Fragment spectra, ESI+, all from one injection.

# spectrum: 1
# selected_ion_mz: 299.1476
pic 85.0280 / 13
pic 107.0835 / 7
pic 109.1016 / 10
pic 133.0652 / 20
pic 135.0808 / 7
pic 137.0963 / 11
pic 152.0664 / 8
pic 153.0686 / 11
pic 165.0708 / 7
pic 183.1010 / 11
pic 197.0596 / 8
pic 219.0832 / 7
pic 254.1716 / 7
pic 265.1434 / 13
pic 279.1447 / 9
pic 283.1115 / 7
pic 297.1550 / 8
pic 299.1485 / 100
Low-mass fragments fit 137.0963 C9H13O+, 135.0808 C9H11O+, 109.1016 C8H13+, 85.0280 C4H5O2+. It comes off at 194 s.

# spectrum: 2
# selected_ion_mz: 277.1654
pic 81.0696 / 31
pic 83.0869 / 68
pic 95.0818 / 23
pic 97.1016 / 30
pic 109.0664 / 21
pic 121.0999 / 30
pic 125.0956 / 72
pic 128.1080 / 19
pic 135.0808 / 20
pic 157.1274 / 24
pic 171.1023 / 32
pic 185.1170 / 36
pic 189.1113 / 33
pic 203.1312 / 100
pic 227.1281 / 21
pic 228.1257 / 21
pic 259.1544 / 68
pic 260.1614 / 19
The ion is C13H25O6+. It comes off at 194 s.

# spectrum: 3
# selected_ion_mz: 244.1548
pic 79.0553 / 6 [C6H7+]
pic 81.0678 / 9
pic 83.0844 / 4
pic 91.0534 / 5 [C7H7+]
pic 93.0692 / 7 [C7H9+]
pic 95.0859 / 14 [C7H11+]
pic 107.0859 / 12 [C8H11+]
pic 121.1034 / 6
pic 123.0813 / 4 [C8H11O+]
pic 135.1189 / 6
pic 145.1037 / 8
pic 153.0935 / 5
pic 163.1134 / 18
pic 179.1045 / 5
pic 181.1244 / 8
pic 209.1194 / 13
pic 227.1290 / 100 [C12H19O4+ (loss of NH3)]
pic 228.1315 / 15
Tentative composition C12H22NO4+. A better scan would help confirm this. Estimated probability 0.81. It comes off at 196 s.

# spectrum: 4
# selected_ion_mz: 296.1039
pic 85.0280 / 2
pic 95.0506 / 2
pic 95.0847 / 3
pic 105.0336 / 12 [C7H5O+]
pic 111.0797 / 3
pic 121.1033 / 2
pic 125.0932 / 2
pic 130.0375 / 2
pic 151.1104 / 3
pic 176.0502 / 2
pic 264.0776 / 100 [C15H10N3O2+ (loss of CH4O)]
pic 265.0821 / 10
pic 289.0915 / 2
pic 296.1037 / 50 [C16H14N3O3+ precursor]
[M+H]+ of C16H13N3O3; best candidate, uncertain: Mebendazole, COC(=O)Nc1nc2ccc(C(=O)c3ccccc3)cc2[nH]1. Class: Benzene and substituted derivatives. Estimated probability 0.58. It comes off at 197 s.
Possible structures for C16H13N3O3 [M+H]+ (probability): 58% Mebendazole, COC(=O)Nc1nc2ccc(C(=O)c3ccccc3)cc2[nH]1; 42% other

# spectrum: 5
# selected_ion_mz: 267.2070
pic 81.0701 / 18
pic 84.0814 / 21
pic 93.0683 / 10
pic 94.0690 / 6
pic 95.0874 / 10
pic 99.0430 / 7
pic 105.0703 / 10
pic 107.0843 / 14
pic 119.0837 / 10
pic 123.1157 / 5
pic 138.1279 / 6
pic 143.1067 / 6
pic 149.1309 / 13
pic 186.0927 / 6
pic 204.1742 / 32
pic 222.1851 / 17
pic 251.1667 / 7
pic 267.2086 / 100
Mass differences fit CH3NO to 222.1851. Low-mass fragments fit 143.1067 C8H15O2+, 138.1279 C9H16N+, 105.0703 C8H9+, 84.0814 C5H10N+, 81.0701 C6H9+. Often a marker: 84.0814 (lysine or pipecolate immonium); isomers are possible. Candidate ion formulas, none certain: C15H27N2O2+ (42% of fragment height). It comes off at 199 s.

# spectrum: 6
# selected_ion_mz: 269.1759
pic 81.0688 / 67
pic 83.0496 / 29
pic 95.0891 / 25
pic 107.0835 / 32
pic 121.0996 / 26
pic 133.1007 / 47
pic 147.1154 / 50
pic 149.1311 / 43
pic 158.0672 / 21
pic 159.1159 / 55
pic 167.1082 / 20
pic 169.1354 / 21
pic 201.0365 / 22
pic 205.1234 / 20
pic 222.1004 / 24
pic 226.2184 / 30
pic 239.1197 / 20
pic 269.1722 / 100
Low-mass fragments fit 133.1007 C10H13+, 83.0496 C5H7O+. It comes off at 200 s.

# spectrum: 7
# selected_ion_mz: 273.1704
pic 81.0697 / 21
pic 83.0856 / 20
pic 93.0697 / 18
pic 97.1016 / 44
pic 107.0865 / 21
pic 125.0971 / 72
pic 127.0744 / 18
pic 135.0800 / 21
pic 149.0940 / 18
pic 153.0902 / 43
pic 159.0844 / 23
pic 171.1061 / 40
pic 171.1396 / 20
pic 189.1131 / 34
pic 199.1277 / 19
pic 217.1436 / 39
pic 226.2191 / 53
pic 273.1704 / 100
The ion is C14H25O5+. It comes off at 204 s.

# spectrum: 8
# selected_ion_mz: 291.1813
pic 81.0699 / 14 [C6H9+]
pic 83.0848 / 30 [C6H11+]
pic 97.1010 / 88 [C7H13+]
pic 107.0858 / 31 [C8H11+]
pic 125.0958 / 100 [C8H13O+]
pic 135.0805 / 31 [C9H11O+]
pic 153.0920 / 31 [C9H13O2+]
pic 171.1026 / 28 [C9H15O3+]
pic 171.1395 / 14
pic 189.1114 / 34 [C9H17O4+]
pic 199.1324 / 34 [C11H19O3+ (loss of C3H8O3)]
pic 217.1463 / 73
pic 218.1492 / 20
pic 227.1294 / 61
pic 228.1326 / 13
pic 245.1367 / 30
pic 273.1683 / 81
pic 274.1741 / 24
Tentative composition C14H27O6+. This ion alone may not settle the call. Estimated probability 0.75. It comes off at 205 s.

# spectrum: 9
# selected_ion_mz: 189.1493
pic 79.0547 / 14 [C6H7+]
pic 81.0678 / 7
pic 83.0528 / 5
pic 83.0853 / 36 [C6H11+]
pic 97.1011 / 64 [C7H13+ (loss of C3H8O3)]
pic 98.1083 / 9
pic 101.0219 / 5
pic 105.0317 / 4
pic 106.0357 / 5
pic 107.0876 / 30
pic 108.0887 / 8
pic 114.9391 / 6
pic 125.0965 / 100 [C8H13O+ (loss of C2H8O2)]
pic 126.1059 / 6
pic 137.0570 / 5
pic 143.1102 / 20
pic 144.0623 / 5
pic 171.1398 / 10
Ion C10H21O3+, likely [M+H]+ of C10H20O3; structure open. A better scan would help confirm this. Estimated probability 0.87. It comes off at 209 s.
Possible structures for C10H20O3 [M+H]+ (probability): 30% r-ethyl-3-hydroxyoctanoate, CCCCCC(O)CC(=O)OCC; 5% ethyl 5-hydroxyoctanoate, CCCC(O)CCCC(=O)OCC; 65% other

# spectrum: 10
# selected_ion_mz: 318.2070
pic 85.0279 / 6 [C4H5O2+]
pic 105.0326 / 6 [C7H5O+]
pic 106.0341 / 4
pic 107.0487 / 100 [C7H7O+]
pic 121.0661 / 7
pic 133.0654 / 11 [C9H9O+]
pic 149.0592 / 18 [C9H9O2+]
pic 150.0625 / 8
pic 161.0627 / 6
pic 170.0726 / 5
pic 189.1285 / 12 [C13H17O+]
pic 190.1292 / 5
pic 233.0847 / 4
pic 249.0839 / 5
pic 251.1040 / 4
pic 267.0935 / 9
pic 283.1724 / 27
pic 316.2493 / 4
[M+NH4]+ of C19H24O3; best candidate, uncertain: Centrolobol, Oc1ccc(CCCCC(O)CCc2ccc(O)cc2)cc1. Estimated probability 0.59. It comes off at 220 s.
Possible structures for C19H24O3 [M+NH4]+ (probability): 59% Centrolobol, Oc1ccc(CCCCC(O)CCc2ccc(O)cc2)cc1; 3% 4-[6-hydroxy-6-(4-hydroxyphenyl)-3-methylhexyl]phenol, CC(CCc1ccc(O)cc1)CCC(O)c1ccc(O)cc1; 38% other

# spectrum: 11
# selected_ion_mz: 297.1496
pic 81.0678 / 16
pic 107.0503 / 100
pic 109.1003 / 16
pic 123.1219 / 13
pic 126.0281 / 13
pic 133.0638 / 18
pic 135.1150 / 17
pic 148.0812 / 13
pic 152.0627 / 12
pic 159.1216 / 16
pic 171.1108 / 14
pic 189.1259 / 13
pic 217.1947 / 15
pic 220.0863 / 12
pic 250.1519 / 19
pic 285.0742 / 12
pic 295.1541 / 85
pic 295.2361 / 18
The ion is C19H21O3+. A better scan would help confirm this. Much of the strong signal is not assigned to this ion. It comes off at 225 s.

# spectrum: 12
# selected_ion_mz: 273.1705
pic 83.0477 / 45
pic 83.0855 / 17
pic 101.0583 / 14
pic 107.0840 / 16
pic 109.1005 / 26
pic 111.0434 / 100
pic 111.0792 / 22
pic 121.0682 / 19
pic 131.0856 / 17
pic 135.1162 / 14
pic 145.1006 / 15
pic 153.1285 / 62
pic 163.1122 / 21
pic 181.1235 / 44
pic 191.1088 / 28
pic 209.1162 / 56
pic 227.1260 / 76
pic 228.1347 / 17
Tentative composition C14H25O5+. It comes off at 227 s.

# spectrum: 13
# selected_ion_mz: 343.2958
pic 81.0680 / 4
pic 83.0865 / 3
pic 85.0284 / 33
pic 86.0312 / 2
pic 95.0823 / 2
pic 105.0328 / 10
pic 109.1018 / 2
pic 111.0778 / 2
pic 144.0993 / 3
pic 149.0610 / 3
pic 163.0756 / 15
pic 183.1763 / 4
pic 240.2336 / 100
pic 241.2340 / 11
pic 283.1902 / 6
Tentative composition C19H39N2O3+. A better scan would help confirm this. It comes off at 232 s.

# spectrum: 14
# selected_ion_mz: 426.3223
pic 93.0680 / 6
pic 95.0852 / 7 [C7H11+]
pic 107.0843 / 6
pic 131.0869 / 7
pic 143.0892 / 7
pic 145.1005 / 13 [C11H13+]
pic 157.1003 / 6
pic 159.1165 / 10 [C12H15+]
pic 161.1337 / 6
pic 171.1180 / 10 [C13H15+]
pic 185.1330 / 7 [C14H17+]
pic 213.1636 / 9 [C16H21+]
pic 239.1799 / 7
pic 242.2107 / 6
pic 355.2648 / 100 [C24H35O2+ (loss of H9NO3)]
pic 356.2676 / 21
pic 373.2765 / 47
pic 374.2815 / 6
Tentative composition C24H44NO5+. This ion alone may not settle the call. Estimated probability 0.75. It comes off at 236 s.

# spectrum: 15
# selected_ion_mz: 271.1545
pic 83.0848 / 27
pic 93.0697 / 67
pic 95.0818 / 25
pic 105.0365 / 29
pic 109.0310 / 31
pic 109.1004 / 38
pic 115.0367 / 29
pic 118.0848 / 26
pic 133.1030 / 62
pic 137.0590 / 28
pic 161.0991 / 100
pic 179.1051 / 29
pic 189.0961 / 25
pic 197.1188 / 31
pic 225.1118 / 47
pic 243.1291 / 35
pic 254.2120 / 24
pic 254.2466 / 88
Tentative composition C14H23O5+. Much of the strong signal is not assigned to this ion. It comes off at 238 s.

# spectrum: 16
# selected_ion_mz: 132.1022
pic 86.0960 / 100 [C5H12N+ (loss of CH2O2)]
pic 87.1002 / 13
pic 91.0551 / 4
pic 112.0271 / 5
pic 113.0597 / 3
pic 113.9630 / 15
pic 115.0537 / 3
pic 128.9910 / 3
pic 132.1034 / 38 [C6H14NO2+ precursor]
Tentatively Leucine, CC(C)CC(N)C(=O)O or a related isomer (C6H13NO2, [M+H]+). Class: Carboxylic acids and derivatives. A better scan would help confirm this. Estimated probability 0.60. It comes off at 251 s.
Possible structures for C6H13NO2 [M+H]+ (probability): 60% Leucine, CC(C)CC(N)C(=O)O; 5% Isoleucine, CCC(C)C(N)C(=O)O; 35% other

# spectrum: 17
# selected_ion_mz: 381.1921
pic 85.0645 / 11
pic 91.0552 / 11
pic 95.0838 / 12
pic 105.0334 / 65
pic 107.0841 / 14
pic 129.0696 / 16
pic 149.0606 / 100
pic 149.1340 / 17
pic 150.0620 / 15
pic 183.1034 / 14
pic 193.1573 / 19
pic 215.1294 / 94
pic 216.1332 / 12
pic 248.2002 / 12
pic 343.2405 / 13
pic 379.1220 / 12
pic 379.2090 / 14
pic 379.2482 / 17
The ion is C20H29O7+. It comes off at 257 s.

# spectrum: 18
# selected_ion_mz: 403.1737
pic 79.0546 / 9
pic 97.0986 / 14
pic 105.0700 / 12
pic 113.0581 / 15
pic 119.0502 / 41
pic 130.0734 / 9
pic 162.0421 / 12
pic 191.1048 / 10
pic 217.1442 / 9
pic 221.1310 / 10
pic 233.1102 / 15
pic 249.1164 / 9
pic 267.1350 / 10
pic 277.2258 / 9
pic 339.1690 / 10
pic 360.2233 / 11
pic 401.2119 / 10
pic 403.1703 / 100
Low-mass fragments fit 105.0700 C8H9+, 79.0546 C6H7+. It comes off at 258 s.

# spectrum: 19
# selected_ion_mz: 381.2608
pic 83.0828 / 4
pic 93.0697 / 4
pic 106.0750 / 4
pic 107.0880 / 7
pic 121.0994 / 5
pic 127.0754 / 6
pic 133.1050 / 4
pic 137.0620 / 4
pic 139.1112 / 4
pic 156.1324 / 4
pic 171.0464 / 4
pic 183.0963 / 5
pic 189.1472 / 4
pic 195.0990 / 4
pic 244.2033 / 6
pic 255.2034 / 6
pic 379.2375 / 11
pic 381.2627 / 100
Low-mass fragments fit 127.0754 C7H11O2+, 93.0697 C7H9+. It comes off at 262 s.

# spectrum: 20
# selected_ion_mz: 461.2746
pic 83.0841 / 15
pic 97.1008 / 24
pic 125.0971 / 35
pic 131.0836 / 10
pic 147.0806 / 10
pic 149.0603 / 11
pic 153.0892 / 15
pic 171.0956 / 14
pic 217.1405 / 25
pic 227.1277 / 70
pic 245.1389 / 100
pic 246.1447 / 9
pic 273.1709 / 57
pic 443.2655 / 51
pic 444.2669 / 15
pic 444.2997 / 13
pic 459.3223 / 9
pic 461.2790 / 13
Low-mass fragments fit 97.1008 C7H13+. It comes off at 265 s.

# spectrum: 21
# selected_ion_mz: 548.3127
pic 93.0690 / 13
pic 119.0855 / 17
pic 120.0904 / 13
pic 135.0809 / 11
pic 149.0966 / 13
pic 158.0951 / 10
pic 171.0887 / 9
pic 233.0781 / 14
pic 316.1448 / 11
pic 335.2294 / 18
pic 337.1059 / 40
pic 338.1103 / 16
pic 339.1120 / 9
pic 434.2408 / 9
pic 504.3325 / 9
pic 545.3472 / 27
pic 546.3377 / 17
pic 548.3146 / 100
Low-mass fragments fit 149.0966 C10H13O+, 135.0809 C9H11O+, 119.0855 C9H11+. It comes off at 267 s.

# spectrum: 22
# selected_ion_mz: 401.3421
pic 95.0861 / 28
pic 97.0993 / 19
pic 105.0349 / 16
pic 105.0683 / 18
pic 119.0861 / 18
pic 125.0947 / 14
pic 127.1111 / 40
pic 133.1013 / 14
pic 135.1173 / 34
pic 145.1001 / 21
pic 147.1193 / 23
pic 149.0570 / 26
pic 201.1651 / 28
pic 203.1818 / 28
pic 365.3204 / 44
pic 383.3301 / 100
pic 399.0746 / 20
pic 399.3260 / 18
The ion is C27H45O2+. It comes off at 279 s.

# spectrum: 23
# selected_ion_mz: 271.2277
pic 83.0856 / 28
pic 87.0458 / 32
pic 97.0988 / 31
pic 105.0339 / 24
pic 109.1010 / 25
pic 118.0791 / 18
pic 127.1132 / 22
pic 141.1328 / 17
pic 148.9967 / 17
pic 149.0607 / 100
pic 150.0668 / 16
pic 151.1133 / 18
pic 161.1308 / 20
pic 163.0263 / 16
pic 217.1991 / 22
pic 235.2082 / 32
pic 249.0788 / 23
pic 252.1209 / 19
Tentative composition C16H31O3+. Much of the strong signal is not assigned to this ion. It comes off at 289 s.

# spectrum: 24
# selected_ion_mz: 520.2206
pic 99.0441 / 14 [C5H7O2+]
pic 105.0334 / 29 [C7H5O+]
pic 109.1014 / 12 [C8H13+]
pic 123.1210 / 10
pic 149.0594 / 100 [C9H9O2+]
pic 150.0638 / 21
pic 159.1248 / 11
pic 184.0762 / 16 [C12H10NO+]
pic 193.0867 / 50 [C11H13O3+]
pic 238.1251 / 10
pic 257.1594 / 10
pic 272.2190 / 10
pic 337.1114 / 14
pic 392.2370 / 13
pic 517.3340 / 18
pic 517.3788 / 11
pic 518.2814 / 11
pic 518.3452 / 10
Ion C26H34NO10+, likely [M+NH4]+ of C26H30O10; structure open. Class: Benzene and substituted derivatives. A better scan would help confirm this. Estimated probability 0.84. It comes off at 294 s.
Possible structures for C26H30O10 [M+NH4]+ (probability): 19% O=C(CCC(=O)OCCOCCOC(=O)c1ccccc1)OCCOCCOC(=O)c1ccccc1 (in silico); 81% other

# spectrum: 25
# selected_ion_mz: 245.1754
pic 79.0551 / 5 [C6H7+]
pic 83.0847 / 16 [C6H11+]
pic 93.0701 / 10 [C7H9+]
pic 97.1015 / 24 [C7H13+]
pic 98.1070 / 7
pic 107.0851 / 21 [C8H11+]
pic 125.0965 / 90 [C8H13O+]
pic 126.1010 / 5
pic 135.0816 / 12
pic 143.1056 / 8
pic 153.0912 / 26
pic 154.0944 / 6
pic 171.1074 / 5
pic 171.1388 / 26 [C10H19O2+ (loss of C3H6O2)]
pic 181.1199 / 6
pic 199.1346 / 27
pic 217.1442 / 100 [C11H21O4+ (loss of C2H4)]
pic 218.1471 / 12
Tentatively Diethyl azelate, CCOC(=O)CCCCCCCC(=O)OCC or a related isomer (C13H24O4, [M+H]+). A better scan would help confirm this. Estimated probability 0.69. It comes off at 298 s.
Possible structures for C13H24O4 [M+H]+ (probability): 40% Diethyl azelate, CCOC(=O)CCCCCCCC(=O)OCC; 60% other

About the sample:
Source: Homo sapiens
MS platform: maXis
Preparation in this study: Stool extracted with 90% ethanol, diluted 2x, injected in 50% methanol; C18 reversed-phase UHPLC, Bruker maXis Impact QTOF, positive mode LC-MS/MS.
Treatment: antibiotic use: <1 month
Material: stool
Extract: 90% ethanol
Cesarean delivery: No
Clinical group: rotavirus vaccine responder
Project: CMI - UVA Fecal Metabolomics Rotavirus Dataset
Tags: CMI, GNPS, Fecal, Metabolomics
MassIVE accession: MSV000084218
